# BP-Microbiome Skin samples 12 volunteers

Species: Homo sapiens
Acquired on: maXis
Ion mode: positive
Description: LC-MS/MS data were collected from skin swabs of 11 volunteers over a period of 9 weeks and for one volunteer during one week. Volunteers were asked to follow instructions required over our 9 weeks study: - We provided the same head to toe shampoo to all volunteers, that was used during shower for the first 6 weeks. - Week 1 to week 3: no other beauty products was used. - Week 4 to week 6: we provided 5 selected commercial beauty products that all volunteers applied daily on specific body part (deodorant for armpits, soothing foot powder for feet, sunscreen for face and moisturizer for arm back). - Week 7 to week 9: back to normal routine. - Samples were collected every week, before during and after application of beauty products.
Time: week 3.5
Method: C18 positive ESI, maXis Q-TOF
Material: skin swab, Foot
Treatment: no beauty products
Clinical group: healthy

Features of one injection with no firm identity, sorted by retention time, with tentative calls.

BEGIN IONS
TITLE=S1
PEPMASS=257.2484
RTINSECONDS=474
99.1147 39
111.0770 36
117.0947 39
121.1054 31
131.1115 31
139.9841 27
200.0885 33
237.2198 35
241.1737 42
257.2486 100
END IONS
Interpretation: The ion is C16H33O2+. This scan alone may not settle the call. Much of the strong signal is not assigned to this ion.

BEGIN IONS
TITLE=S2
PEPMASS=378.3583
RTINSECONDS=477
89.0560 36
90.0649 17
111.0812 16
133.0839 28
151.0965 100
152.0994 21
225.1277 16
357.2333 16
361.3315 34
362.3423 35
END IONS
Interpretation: Losses from the precursor: NH3 to 361.3315. Likely formula C21H44O4 ([M+NH4]+, ion C21H48NO4+). Much of the strong signal is not assigned to this ion.

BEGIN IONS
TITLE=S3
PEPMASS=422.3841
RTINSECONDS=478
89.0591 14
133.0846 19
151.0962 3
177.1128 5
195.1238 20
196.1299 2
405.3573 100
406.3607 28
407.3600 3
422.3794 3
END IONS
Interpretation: Losses from the precursor: NH3 to 405.3573. [M+NH4]+ of C23H48O5; a weak lead is 2-[2-[2-(2-pentadecoxyethoxy)ethoxy]ethoxy]ethanol, CCCCCCCCCCCCCCCOCCOCCOCCOCCO or something close to it. Likely class: Organooxygen compounds.
Structure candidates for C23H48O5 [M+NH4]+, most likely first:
  2-[2-[2-(2-pentadecoxyethoxy)ethoxy]ethoxy]ethanol, CCCCCCCCCCCCCCCOCCOCCOCCOCCO 65%
  not listed 35%

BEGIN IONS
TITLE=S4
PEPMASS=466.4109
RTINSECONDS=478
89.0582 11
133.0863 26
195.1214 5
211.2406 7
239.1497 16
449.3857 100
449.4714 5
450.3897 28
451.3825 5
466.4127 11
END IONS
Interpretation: Losses from the precursor: NH3 to 449.3857. [M+NH4]+ of C25H52O6; a weak lead is CCCCCCCCCCCCCCCOCCOCCOCCOCCOCCO or something close to it. Likely class: Organooxygen compounds.
Structure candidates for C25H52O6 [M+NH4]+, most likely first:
  CCCCCCCCCCCCCCCOCCOCCOCCOCCOCCO 54%
  not listed 46%

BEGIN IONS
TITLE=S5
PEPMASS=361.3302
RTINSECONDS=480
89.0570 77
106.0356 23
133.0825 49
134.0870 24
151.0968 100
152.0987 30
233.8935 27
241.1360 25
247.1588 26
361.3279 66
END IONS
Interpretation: Tentative composition C21H45O4+. Much of the strong signal is not assigned to this ion.

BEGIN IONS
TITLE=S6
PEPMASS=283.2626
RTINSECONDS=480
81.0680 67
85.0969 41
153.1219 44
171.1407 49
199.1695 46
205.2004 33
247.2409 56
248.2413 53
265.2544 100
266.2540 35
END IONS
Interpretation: Losses from the precursor: 2 H2O to 247.2409. The ion is C18H35O2+. Much of the strong signal is not assigned to this ion.

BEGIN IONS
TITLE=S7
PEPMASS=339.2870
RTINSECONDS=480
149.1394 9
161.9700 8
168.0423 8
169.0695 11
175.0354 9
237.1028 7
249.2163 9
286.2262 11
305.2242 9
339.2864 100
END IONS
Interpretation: The ion is C19H40NaO3+. Another ion of the same compound would help confirm this.

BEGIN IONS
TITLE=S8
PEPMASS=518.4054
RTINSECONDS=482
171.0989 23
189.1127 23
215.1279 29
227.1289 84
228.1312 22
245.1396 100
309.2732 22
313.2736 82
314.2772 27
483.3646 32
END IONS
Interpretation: Losses from the precursor: H2O + NH3 to 483.3646. Tentative composition C28H56NO7+.

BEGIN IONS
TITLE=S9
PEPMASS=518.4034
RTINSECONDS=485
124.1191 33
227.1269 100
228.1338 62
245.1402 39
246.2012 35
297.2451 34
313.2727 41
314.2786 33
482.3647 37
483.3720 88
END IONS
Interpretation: The ion is C28H56NO7+. This scan alone may not settle the call. Much of the strong signal is not assigned to this ion.

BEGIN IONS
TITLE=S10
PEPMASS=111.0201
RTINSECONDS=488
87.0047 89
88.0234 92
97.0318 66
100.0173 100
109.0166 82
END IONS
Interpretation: Tentative composition C2H8O3P+. This scan alone may not settle the call. Much of the strong signal is not assigned to this ion.

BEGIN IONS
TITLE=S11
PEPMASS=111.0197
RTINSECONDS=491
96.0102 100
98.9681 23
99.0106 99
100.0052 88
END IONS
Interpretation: Tentative composition C2H8O3P+. This scan alone may not settle the call. Much of the strong signal is not assigned to this ion.

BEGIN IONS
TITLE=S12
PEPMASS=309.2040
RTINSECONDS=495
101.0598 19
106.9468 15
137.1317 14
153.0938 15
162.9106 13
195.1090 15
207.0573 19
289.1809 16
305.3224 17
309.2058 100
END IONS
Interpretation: Tentative composition C16H30NaO4+. Another ion of the same compound would help confirm this.

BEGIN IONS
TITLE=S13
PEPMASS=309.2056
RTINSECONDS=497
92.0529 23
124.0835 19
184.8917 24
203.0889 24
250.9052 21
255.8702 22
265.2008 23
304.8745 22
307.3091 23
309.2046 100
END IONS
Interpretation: Tentative composition C16H30NaO4+. Another ion of the same compound would help confirm this. Much of the strong signal is not assigned to this ion.

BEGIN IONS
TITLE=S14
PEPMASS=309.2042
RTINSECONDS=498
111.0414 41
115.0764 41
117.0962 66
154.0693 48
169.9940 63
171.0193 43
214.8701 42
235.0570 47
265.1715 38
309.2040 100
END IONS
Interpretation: Tentative composition C16H30NaO4+. Another ion of the same compound would help confirm this. Much of the strong signal is not assigned to this ion.

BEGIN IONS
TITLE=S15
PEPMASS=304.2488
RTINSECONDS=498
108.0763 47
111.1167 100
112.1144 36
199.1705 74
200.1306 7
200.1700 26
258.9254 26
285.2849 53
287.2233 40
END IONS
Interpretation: Losses from the precursor: NH3 to 287.2233. Tentative composition C16H34NO4+.

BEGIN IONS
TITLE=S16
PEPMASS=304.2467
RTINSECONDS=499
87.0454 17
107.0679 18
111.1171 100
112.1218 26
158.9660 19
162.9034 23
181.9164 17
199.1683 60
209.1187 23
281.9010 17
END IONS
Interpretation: Tentative composition C16H34NO4+. This scan alone may not settle the call. Much of the strong signal is not assigned to this ion.

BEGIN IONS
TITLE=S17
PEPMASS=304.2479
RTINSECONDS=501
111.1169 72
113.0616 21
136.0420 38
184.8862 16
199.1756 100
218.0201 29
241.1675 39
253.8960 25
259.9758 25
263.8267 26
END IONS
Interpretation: Tentative composition C16H34NO4+. This scan alone may not settle the call. Much of the strong signal is not assigned to this ion.

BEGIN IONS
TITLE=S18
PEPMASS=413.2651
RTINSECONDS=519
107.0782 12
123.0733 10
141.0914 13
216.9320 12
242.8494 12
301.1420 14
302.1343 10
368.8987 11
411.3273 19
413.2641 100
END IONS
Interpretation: The ion is C24H38NaO4+. This scan alone may not settle the call.

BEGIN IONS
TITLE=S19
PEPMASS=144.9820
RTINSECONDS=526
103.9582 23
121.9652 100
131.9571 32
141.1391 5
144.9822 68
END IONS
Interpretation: Likely iron adduct ion: FeC3H7NO2+.

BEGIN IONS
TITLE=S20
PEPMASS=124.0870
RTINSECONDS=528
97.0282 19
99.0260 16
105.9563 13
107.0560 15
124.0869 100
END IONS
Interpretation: Tentative composition C6H10N3+.

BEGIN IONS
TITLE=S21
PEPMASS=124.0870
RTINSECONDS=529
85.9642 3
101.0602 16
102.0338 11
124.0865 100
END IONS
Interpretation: Tentative composition C6H10N3+. This scan alone may not settle the call.

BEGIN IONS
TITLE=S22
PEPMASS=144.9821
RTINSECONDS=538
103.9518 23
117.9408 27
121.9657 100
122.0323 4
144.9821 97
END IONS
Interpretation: Tentative composition C5H2N2NaS+. This scan alone may not settle the call. Much of the strong signal is not assigned to this ion.

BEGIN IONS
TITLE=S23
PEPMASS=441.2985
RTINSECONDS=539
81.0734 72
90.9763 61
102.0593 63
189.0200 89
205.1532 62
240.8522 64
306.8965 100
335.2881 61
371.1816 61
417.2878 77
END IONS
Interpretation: Tentative composition C26H42NaO4+. Another ion of the same compound would help confirm this. Much of the strong signal is not assigned to this ion.

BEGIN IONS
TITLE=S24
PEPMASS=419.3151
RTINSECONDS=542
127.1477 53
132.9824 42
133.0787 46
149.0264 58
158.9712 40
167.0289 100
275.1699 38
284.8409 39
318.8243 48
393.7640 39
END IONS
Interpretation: Tentative composition C26H43O4+. Much of the strong signal is not assigned to this ion.

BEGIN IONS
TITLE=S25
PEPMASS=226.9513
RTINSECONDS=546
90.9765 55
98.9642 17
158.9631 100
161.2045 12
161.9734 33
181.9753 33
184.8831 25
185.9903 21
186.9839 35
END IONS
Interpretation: Reads as inorganic or metal-containing ion. This scan alone may not settle the call.

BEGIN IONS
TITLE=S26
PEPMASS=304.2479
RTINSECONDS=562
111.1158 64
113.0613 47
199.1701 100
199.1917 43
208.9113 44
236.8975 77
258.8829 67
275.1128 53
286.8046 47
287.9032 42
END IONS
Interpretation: Tentative composition C16H34NO4+. This scan alone may not settle the call. Much of the strong signal is not assigned to this ion.

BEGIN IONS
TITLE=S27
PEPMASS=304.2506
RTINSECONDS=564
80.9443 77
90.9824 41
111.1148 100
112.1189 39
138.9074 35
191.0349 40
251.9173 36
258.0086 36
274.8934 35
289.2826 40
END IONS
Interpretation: Tentative composition C16H34NO4+. This scan alone may not settle the call. Much of the strong signal is not assigned to this ion.

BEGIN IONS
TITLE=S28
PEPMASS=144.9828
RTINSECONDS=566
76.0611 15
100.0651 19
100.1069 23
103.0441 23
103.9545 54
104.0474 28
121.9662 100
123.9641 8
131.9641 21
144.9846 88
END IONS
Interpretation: Reads as inorganic or metal-containing ion.

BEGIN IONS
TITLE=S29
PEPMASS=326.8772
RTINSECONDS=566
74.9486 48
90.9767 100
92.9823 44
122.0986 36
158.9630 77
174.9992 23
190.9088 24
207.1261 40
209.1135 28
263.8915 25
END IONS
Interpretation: Reads as inorganic or metal-containing ion. This scan alone may not settle the call.

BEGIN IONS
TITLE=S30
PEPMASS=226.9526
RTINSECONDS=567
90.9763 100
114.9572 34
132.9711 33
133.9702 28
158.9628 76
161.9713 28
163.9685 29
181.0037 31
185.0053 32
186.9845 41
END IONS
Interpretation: Likely salt cluster ion: C3H3O6Na4+. This scan alone may not settle the call.

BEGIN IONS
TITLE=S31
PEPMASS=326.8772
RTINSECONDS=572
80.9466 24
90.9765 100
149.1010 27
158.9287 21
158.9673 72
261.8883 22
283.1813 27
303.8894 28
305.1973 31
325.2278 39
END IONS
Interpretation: Reads as inorganic or metal-containing ion. This scan alone may not settle the call.

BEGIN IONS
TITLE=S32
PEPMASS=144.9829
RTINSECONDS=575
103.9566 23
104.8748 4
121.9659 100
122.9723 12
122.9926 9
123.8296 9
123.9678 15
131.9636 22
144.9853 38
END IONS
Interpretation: Tentative composition C5H2N2NaS+. This scan alone may not settle the call. Much of the strong signal is not assigned to this ion.

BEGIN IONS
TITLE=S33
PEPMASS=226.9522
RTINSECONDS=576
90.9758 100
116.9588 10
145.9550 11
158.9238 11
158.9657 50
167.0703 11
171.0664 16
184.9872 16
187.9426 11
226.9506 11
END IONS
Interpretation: Reads as inorganic or metal-containing ion.

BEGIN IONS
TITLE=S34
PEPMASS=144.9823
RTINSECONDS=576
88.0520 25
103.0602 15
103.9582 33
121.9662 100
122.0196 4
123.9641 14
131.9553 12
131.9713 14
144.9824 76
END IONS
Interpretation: Reads as inorganic or metal-containing ion.
